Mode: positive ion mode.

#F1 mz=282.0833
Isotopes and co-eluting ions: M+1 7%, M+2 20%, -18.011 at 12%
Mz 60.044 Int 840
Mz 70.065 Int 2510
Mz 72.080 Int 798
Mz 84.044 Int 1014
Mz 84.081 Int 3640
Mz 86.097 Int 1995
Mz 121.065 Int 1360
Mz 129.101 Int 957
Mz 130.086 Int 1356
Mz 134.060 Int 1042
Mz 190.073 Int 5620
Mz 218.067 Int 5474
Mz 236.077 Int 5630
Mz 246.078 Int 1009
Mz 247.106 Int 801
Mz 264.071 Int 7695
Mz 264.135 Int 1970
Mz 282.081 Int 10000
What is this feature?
Mass differences fit CH2O2 to 236.077, CH2O2 + H2O to 218.067. Low-mass fragments fit 134.060 C8H8NO+, 130.086 C6H12NO2+, 121.065 C8H9O+, 84.044 C4H6NO+, 72.080 C4H10N+, 70.065 C4H8N+, 60.044 C2H6NO+. tR 93 s. CE 30.

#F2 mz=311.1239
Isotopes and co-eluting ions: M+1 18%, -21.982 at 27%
Mz 84.045 Int 485 C4H6NO+
Mz 84.081 Int 970 C5H10N+
Mz 122.071 Int 518
Mz 130.086 Int 448 C6H12NO2+
Mz 136.076 Int 10000 C8H10NO+
Mz 148.061 Int 1033 C5H10NO4+
Mz 311.124 Int 4570 precursor
Which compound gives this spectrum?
Tentatively tyrosylglutamic acid, NC(Cc1ccc(O)cc1)C(=O)NC(CCC(=O)O)C(=O)O or a related isomer (C14H18N2O6, [M+H]+). (p = 0.66). tR 94 s. CE 30.
Structure candidates for C14H18N2O6 [M+H]+, most likely first: tyrosylglutamic acid, NC(Cc1ccc(O)cc1)C(=O)NC(CCC(=O)O)C(=O)O 0.66 | not listed 0.34

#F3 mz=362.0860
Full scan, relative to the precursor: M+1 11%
Mz 72.081 Int 1770 C4H10N+
Mz 81.034 Int 1989 C5H5O+
Mz 84.081 Int 438 C5H10N+
Mz 148.061 Int 708 C5H10NO4+
Mz 152.057 Int 10000 C5H6N5O+
Mz 215.103 Int 827 C9H15N2O4+
Mz 263.087 Int 855
Annotation?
Likely formula C11H16N5O7P ([M+H]+, ion C11H17N5O7P+). (p = 0.94). tR 90 s. CE 30.
Structure candidates for C11H16N5O7P [M+H]+, most likely first: COP(=O)(O)OCC1OC(n2cnc3c(=O)[nH]c(N)nc32)CC1O 0.17 | COC1CC(n2cnc3c(=O)[nH]c(N)nc32)OC1COP(=O)(O)O 0.06 | not listed 0.77

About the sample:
Instrument: Thermo Q Exactive Orbitrap
Run type: pooled QC
Run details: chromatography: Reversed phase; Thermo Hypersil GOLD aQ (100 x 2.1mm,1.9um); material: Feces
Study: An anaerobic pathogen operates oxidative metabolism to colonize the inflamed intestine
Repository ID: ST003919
